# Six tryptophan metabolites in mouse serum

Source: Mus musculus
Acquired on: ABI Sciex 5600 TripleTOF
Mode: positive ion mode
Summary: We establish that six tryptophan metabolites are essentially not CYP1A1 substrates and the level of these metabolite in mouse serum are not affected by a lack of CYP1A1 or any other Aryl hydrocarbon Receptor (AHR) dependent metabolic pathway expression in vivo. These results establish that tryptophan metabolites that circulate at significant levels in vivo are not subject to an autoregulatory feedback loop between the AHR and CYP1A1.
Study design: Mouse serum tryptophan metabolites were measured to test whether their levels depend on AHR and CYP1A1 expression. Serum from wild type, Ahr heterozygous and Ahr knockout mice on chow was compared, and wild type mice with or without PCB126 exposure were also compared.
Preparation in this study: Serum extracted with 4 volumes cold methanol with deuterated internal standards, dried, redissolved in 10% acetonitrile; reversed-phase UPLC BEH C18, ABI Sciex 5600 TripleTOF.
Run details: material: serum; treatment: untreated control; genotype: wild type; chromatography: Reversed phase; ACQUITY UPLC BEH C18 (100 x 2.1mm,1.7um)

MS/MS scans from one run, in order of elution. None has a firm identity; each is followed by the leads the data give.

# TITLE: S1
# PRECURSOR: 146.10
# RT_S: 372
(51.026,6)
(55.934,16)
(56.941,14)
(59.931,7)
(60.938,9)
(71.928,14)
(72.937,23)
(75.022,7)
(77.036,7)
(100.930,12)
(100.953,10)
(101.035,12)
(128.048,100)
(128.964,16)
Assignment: Likely inorganic or metal-containing ion. A better scan would help confirm this. Estimated probability 0.78.

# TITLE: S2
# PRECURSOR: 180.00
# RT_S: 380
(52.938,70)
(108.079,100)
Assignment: Likely inorganic or metal-containing ion. A better scan would help confirm this. Estimated probability 0.78.

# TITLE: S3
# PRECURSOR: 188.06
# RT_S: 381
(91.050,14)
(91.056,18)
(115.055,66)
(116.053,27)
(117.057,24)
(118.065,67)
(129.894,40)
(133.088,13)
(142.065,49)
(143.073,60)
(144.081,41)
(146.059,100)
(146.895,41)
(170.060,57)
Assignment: Likely inorganic or metal-containing ion. A better scan would help confirm this. Estimated probability 0.78.

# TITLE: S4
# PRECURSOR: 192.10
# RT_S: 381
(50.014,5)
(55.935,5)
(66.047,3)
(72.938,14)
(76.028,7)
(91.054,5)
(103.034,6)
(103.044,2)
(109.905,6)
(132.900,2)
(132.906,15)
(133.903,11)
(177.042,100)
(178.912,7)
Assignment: Likely inorganic or metal-containing ion. A better scan would help confirm this. Estimated probability 0.78.

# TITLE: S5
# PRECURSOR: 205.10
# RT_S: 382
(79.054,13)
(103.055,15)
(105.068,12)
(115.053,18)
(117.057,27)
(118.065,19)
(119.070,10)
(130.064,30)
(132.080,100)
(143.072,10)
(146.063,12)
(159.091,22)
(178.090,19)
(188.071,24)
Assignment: Unassigned.

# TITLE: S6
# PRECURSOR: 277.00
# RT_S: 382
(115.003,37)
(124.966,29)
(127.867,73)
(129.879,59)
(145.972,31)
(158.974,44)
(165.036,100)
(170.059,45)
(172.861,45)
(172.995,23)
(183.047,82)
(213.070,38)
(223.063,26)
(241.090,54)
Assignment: Likely inorganic or metal-containing ion. A better scan would help confirm this. Estimated probability 0.78.

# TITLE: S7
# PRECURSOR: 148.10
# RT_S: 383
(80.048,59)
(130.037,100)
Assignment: Likely inorganic or metal-containing ion. A better scan would help confirm this. Estimated probability 0.78.

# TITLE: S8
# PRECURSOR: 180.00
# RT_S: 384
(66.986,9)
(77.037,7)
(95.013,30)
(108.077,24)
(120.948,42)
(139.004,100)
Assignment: Likely inorganic or metal-containing ion. A better scan would help confirm this. Estimated probability 0.78.
